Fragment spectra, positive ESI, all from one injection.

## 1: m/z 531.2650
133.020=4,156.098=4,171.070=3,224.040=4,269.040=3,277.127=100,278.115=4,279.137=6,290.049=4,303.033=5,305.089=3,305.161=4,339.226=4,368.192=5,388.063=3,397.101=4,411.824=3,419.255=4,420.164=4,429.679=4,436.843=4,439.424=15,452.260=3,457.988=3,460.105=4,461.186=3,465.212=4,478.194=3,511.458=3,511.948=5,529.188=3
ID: C22H36N8NaO6+; most likely C11H18N4O3 as [2M+Na]+. No structure assigned. Another ion of the same compound would help confirm this. RT = 2.0 min.
Peak assignments: 303.033 C10H8N4NaO6+ | 290.049 C9H9N5NaO5+ | 277.127 C11H18N4NaO3+

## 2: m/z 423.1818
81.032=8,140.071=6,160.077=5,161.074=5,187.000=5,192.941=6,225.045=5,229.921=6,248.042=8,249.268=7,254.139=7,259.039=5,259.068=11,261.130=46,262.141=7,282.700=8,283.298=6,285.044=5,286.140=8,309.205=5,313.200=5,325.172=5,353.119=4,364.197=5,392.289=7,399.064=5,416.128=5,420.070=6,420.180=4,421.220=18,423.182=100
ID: Mass differences fit C6H10O5 to 261.130. By mass alone: 140.071 C7H10NO2+. No formula scored well. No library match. RT = 2.3 min

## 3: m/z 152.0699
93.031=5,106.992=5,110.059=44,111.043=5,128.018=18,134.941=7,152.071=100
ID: C8H10NO2+; most likely C8H9NO2 as [M+H]+. No structure assigned. RT = 1.9 min.
Possible structures for C8H9NO2 [M+H]+ (probability): 5% Acetaminophen, CC(=O)Nc1ccc(O)cc1 | 3% N-[(E)-2-(furan-3-yl)ethenyl]acetamide, CC(=O)NC=Cc1ccoc1 | 3% 1H-azepin-2-yl acetate, CC(=O)OC1=CC=CC=CN1 | 89% none of these
Peak assignments: 152.071 C8H10NO2+ precursor | 111.043 C6H7O2+ | 110.059 C6H8NO+

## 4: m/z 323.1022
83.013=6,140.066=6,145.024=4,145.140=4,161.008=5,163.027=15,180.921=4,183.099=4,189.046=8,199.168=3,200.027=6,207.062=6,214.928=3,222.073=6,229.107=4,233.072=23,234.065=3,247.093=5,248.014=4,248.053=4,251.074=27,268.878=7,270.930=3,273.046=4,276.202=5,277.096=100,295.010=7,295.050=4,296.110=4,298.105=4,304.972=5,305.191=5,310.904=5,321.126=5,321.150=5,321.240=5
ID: Ion formula probably C18H15N2O4+. RT = 2.3 min.
Peak assignments: 277.096 C17H13N2O2+ | 233.072 C15H9N2O+ | 145.024 C4H5N2O4+ | 83.013 C4H3O2+

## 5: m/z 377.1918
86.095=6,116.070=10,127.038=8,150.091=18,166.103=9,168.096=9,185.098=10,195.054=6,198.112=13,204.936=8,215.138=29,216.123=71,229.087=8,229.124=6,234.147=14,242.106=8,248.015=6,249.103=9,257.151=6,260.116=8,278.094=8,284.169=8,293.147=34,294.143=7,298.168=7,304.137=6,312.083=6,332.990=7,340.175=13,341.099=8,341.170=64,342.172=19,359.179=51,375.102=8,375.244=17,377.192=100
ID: C16H29N2O8+; most likely C16H28N2O8 as [M+H]+. No structure assigned. Likely class: Carboxylic acids and derivatives. A better scan would help confirm this. RT = 2.1 min.
Possible structures for C16H28N2O8 [M+H]+ (probability): 12% CC(C)C(NCC(=O)C(O)C(O)C(O)CO)C(=O)N1CCCC1C(=O)O (in silico) | 88% none of these
Peak assignments: 377.192 C16H29N2O8+ precursor | 359.179 C16H27N2O7+ | 341.170 C16H25N2O6+ | 304.137 C13H22NO7+ | 293.147 C15H21N2O4+ | 284.169 C11H26NO7+ | 260.116 C14H16N2O3+• | 242.106 C14H14N2O2+• | 234.147 C14H20NO2+ | 229.087 C14H13O3+ | 216.123 C10H18NO4+ | 215.138 C10H19N2O3+ | 198.112 C10H16NO3+ | 195.054 C12H7N2O+ | 150.091 C9H12NO+ | 127.038 C6H7O3+ | 116.070 C5H10NO2+

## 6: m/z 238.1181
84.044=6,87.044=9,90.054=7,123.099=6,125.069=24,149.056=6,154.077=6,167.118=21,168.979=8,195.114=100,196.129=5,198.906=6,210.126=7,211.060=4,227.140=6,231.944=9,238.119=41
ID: Ion formula C11H16N3O3+; adduct and structure open. Another ion of the same compound would help confirm this. RT = 1.9 min

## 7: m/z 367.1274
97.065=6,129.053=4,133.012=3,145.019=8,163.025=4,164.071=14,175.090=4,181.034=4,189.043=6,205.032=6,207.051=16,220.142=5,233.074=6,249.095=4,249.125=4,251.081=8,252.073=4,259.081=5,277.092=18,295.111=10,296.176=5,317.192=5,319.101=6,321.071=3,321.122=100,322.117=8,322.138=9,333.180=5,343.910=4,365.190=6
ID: Ion formula probably C20H19N2O5+. A better scan would help confirm this. RT = 2.5 min.
Peak assignments: 321.122 C19H17N2O3+ | 277.092 C14H15NO5+• | 251.081 C15H11N2O2+ | 249.125 C18H17O+ | 207.051 C10H9NO4+• | 164.071 C9H10NO2+ | 97.065 C6H9O+

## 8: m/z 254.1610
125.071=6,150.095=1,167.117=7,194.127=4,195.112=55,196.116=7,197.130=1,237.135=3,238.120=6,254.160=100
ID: Tentatively Verpacamide A, NC(N)=NCCCC1NC(=O)C2CCCN2C1=O or a related isomer (C11H19N5O2, [M+H]+). Likely class: Carboxylic acids and derivatives. RT = 1.9 min.
Possible structures for C11H19N5O2 [M+H]+ (probability): 58% Verpacamide A, NC(N)=NCCCC1NC(=O)C2CCCN2C1=O | 42% none of these
Peak assignments: 254.160 C11H20N5O2+ precursor | 237.135 C11H17N4O2+ | 195.112 C10H15N2O2+ | 194.127 C10H16N3O+ | 167.117 C9H15N2O+ | 125.071 C6H9N2O+

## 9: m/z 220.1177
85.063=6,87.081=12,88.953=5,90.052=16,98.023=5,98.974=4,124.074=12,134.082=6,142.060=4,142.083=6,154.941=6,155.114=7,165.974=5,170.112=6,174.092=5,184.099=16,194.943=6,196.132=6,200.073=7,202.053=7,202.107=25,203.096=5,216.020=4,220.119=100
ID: C9H18NO5+; most likely C9H17NO5 as [M+H]+. No structure assigned. RT = 1.9 min

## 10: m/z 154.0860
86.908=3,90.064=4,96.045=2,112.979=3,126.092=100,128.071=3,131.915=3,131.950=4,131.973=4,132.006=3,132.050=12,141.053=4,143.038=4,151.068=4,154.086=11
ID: Ion formula C8H12NO2+; adduct and structure open. A better scan would help confirm this. RT = 2.2 min.
Peak assignments: 154.086 C8H12NO2+ precursor | 126.092 C7H12NO+

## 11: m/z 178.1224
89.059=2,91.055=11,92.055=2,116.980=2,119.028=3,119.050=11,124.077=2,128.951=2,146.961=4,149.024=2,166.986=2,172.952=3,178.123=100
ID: Ion formula C11H16NO+; adduct and structure open. RT = 1.9 min

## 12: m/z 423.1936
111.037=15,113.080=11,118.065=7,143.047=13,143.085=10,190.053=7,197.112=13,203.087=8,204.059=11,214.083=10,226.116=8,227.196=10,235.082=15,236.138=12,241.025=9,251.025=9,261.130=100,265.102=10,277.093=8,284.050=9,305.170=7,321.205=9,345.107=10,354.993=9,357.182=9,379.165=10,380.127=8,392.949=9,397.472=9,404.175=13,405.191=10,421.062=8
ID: By mass alone: 143.085 C11H11+, 118.065 C8H8N+. No formula scored well. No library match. RT = 2.3 min

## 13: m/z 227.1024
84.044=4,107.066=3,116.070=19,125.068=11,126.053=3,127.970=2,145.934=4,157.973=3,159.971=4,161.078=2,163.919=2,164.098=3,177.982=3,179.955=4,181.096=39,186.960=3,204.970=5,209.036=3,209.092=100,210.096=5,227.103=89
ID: Tentatively Cyclo(Pro-Glu), O=C(O)CCC1NC(=O)C2CCCN2C1=O or a related isomer (C10H14N2O4, [M+H]+). Likely class: Carboxylic acids and derivatives. A better scan would help confirm this. RT = 2.0 min.
Possible structures for C10H14N2O4 [M+H]+ (probability): 58% Cyclo(Pro-Glu), O=C(O)CCC1NC(=O)C2CCCN2C1=O | 3% PyroGlu-Pro, O=C1CCC(C(=O)N2CCCC2C(=O)O)N1 | 39% none of these
Peak assignments: 227.103 C10H15N2O4+ precursor | 209.092 C10H13N2O3+ | 181.096 C9H13N2O2+ | 116.070 C5H10NO2+

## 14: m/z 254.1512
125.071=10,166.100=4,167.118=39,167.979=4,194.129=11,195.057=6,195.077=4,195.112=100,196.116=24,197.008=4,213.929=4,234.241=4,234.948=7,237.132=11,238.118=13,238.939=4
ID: Mass differences fit C2H4O2 to 194.129. By mass alone: 167.118 C9H15N2O+. No formula scored well. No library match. RT = 1.4 min

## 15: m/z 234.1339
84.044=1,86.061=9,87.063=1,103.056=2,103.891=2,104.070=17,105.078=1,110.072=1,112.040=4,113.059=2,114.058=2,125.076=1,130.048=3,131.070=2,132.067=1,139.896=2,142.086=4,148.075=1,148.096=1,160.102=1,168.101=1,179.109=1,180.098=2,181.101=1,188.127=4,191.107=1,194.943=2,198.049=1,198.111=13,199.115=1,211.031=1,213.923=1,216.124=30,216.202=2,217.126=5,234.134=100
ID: Tentatively Hopantenic acid, CC(C)(CO)C(O)C(=O)NCCCC(=O)O or a related isomer (C10H19NO5, [M+H]+). RT = 2.3 min.
Possible structures for C10H19NO5 [M+H]+ (probability): 33% Hopantenic acid, CC(C)(CO)C(O)C(=O)NCCCC(=O)O | 29% CC(CNC(=O)C(O)C(C)(C)CO)C(=O)O | 3% CC(CC(=O)O)NC(=O)C(O)C(C)(C)CO | 35% none of these
Peak assignments: 234.134 C10H20NO5+ precursor | 216.124 C10H18NO4+ | 198.111 C10H16NO3+ | 188.127 C9H18NO3+ | 168.101 C9H14NO2+ | 148.096 C6H14NO3+ | 142.086 C7H12NO2+ | 131.070 C6H11O3+ | 113.059 C6H9O2+ | 112.040 C5H6NO2+ | 104.070 C4H10NO2+ | 86.061 C4H8NO+ | 84.044 C4H6NO+

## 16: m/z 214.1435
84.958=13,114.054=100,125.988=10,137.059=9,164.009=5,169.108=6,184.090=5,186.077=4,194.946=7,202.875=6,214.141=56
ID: Tentative formulas, best first: C11H20NO3+ 0.40. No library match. RT = 2.4 min

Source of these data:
Organism or sample type: Homo sapiens
Acquired on: maXis
Study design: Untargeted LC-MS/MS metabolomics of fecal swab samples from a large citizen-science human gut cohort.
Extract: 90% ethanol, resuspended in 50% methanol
Clinical group: unhealthy (not otherwise specified)
Material: feces
Project: AmericanGut3K dataset
Tags: Fecal
